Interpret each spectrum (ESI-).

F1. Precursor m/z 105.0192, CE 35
59.0135 100 "C2H3O2- loss of CH2O2"
Call: Ion formula probably C3H5O4-. This scan alone may not settle the call. RT = 508 s

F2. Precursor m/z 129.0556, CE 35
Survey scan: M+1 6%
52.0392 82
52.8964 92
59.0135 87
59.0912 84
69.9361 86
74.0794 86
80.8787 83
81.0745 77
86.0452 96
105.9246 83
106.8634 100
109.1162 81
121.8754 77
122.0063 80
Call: Ion formula C6H9O3-; adduct and structure open. This scan alone may not settle the call. Much of the strong signal is not assigned to this ion. RT = 511 s

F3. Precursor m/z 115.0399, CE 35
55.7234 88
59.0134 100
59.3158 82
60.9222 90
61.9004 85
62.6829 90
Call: Ion formula C5H7O3-; adduct and structure open. This scan alone may not settle the call. Much of the strong signal is not assigned to this ion. The spectrum may be mixed. RT = 500 s

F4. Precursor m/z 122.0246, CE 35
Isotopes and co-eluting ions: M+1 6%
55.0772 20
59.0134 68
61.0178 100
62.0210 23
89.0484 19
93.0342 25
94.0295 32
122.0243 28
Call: C6H4NO2-; most likely C6H5NO2 as [M-H]-. No structure assigned. RT = 497 s

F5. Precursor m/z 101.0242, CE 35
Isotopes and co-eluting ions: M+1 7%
53.2620 19
59.0135 100 "C2H3O2- loss of C2H2O"
59.9574 19
Call: Ion formula C4H5O3-; adduct and structure open. This scan alone may not settle the call. RT = 509 s

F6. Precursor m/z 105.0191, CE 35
59.0135 100 "C2H3O2- loss of CH2O2"
Call: Ion formula probably C3H5O4-. This scan alone may not settle the call. RT = 495 s

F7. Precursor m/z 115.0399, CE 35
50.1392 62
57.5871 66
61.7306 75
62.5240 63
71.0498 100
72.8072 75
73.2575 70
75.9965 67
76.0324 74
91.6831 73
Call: Ion formula C5H7O3-; adduct and structure open. This scan alone may not settle the call. Much of the strong signal is not assigned to this ion. The spectrum may be mixed. RT = 506 s

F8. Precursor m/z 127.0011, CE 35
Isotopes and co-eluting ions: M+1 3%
52.1485 9
58.6195 11
59.0135 100 "C2H3O2- loss of CHNaO2"
61.8015 10
72.5479 9
84.0985 10
86.1677 10
111.7843 10
113.1105 11
Call: Ion formula probably C3H4NaO4-. Another ion of the same compound would help confirm this. RT = 509 s

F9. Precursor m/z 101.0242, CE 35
58.7877 26
59.0134 100 "C2H3O2- loss of C2H2O"
63.5710 24
Call: Ion formula C4H5O3-; adduct and structure open. This scan alone may not settle the call. RT = 499 s

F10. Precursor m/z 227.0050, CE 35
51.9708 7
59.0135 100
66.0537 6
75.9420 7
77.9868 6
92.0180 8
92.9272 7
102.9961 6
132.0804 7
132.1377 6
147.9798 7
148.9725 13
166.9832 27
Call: Candidate ion formulas, none certain: C6H11O5S2-, score 0.08. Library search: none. The spectrum may be mixed. RT = 494 s

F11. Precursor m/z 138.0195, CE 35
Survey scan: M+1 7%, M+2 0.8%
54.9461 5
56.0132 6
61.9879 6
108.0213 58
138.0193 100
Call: Ion formula C6H4NO3-; adduct and structure open. RT = 498 s

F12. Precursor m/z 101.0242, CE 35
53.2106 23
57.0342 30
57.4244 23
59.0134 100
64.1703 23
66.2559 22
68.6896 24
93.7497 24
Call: Ion formula C4H5O3-; adduct and structure open. Much of the strong signal is not assigned to this ion. RT = 493 s

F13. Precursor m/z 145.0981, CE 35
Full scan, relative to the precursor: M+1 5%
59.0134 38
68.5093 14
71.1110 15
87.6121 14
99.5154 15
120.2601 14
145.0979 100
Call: Ion formula C6H13N2O2-; adduct and structure open. This scan alone may not settle the call. RT = 510 s

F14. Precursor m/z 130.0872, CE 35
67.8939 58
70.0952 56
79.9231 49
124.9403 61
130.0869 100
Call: Ion formula probably C6H12NO2-. This scan alone may not settle the call. Much of the strong signal is not assigned to this ion. RT = 511 s

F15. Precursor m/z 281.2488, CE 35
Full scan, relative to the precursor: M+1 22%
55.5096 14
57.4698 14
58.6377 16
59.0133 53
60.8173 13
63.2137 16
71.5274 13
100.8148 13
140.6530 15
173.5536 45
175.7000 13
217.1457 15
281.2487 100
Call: Ion formula probably C18H33O2-. This scan alone may not settle the call. Much of the strong signal is not assigned to this ion. RT = 495 s

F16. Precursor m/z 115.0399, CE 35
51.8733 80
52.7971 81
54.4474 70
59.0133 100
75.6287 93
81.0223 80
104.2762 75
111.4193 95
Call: Ion formula C5H7O3-; adduct and structure open. This scan alone may not settle the call. Much of the strong signal is not assigned to this ion. The spectrum may be mixed. RT = 511 s

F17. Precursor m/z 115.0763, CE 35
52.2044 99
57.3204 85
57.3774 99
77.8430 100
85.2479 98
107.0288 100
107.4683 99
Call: Ion formula probably C6H11O2-. This scan alone may not settle the call. Much of the strong signal is not assigned to this ion. The spectrum may be mixed. RT = 509 s

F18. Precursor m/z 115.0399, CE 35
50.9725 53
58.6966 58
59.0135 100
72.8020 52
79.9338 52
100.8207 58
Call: Ion formula C5H7O3-; adduct and structure open. This scan alone may not settle the call. Much of the strong signal is not assigned to this ion. The spectrum may be mixed. RT = 494 s

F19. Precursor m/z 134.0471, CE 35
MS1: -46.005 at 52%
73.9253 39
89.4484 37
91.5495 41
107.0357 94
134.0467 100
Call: Ion formula C5H4N5-; adduct and structure open. This scan alone may not settle the call. RT = 510 s

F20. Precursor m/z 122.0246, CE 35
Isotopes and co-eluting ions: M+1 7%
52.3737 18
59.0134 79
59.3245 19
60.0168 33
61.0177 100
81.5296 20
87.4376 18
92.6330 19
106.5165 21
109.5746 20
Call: Ion formula C6H4NO2-; adduct and structure open. This scan alone may not settle the call. RT = 507 s

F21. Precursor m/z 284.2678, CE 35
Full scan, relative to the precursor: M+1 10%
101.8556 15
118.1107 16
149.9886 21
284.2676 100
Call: Ion formula C18H35O2-; adduct and structure open. What was isolated is the M+1 isotope of that ion. RT = 511 s

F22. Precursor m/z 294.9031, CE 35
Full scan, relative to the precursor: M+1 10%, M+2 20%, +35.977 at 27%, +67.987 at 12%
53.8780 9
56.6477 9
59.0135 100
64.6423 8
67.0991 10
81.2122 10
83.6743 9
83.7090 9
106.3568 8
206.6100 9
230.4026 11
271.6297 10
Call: Reads as salt cluster ion (C4H6O8ClK2-). This scan alone may not settle the call. RT = 510 s

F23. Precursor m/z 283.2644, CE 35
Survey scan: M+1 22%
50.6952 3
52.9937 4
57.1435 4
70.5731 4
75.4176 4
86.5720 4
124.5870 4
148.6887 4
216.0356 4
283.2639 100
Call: Ion formula probably C18H35O2-. This scan alone may not settle the call. RT = 509 s

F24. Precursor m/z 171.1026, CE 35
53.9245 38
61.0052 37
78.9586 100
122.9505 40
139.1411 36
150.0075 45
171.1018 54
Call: Ion formula probably C9H15O3-. Much of the strong signal is not assigned to this ion. The spectrum may be mixed. RT = 510 s

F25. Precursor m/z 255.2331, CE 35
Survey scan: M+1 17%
59.0135 76 "C2H3O2- loss of C14H28"
61.9273 2
74.9880 2
91.0347 2
102.0780 2
144.0346 2
156.9905 5
255.2326 100 "C16H31O2- precursor"
Call: C16H31O2-; most likely C16H32O2 as [M-H]-. No structure assigned. RT = 508 s.
Ranked candidates for C16H32O2 [M-H]-: Tetradecyl acetate, CCCCCCCCCCCCCCOC(C)=O 0.13; tetradecan-2-yl acetate, CCCCCCCCCCCCC(C)OC(C)=O 0.04; none of these 0.83

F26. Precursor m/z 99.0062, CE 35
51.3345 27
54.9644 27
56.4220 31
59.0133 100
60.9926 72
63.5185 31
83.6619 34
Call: Reads as salt cluster ion (C2H4O3Na-). This scan alone may not settle the call. The spectrum may be mixed. RT = 500 s

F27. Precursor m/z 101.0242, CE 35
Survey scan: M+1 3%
57.8599 19
59.0135 100 "C2H3O2- loss of C2H2O"
Call: Ion formula C4H5O3-; adduct and structure open. This scan alone may not settle the call. RT = 504 s

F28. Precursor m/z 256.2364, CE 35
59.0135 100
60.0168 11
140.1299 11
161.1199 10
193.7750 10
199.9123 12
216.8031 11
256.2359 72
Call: C16H31O2-; most likely C16H32O2 as [M-H]-. No structure assigned. What was isolated is the M+1 isotope of that ion. RT = 504 s

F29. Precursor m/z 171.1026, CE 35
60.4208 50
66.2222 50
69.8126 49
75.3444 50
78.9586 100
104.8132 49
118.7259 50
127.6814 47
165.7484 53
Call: Ion formula probably C9H15O3-. This scan alone may not settle the call. Much of the strong signal is not assigned to this ion. The spectrum may be mixed. RT = 504 s

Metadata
Source: Vibrio cholerae
Mass spectrometer: Thermo Fusion Orbitrap
Run details: material: bacterial cells; strain: N16961 background; method: hilic neg; factor: mutanat; sample source: Bacterial origin
Project: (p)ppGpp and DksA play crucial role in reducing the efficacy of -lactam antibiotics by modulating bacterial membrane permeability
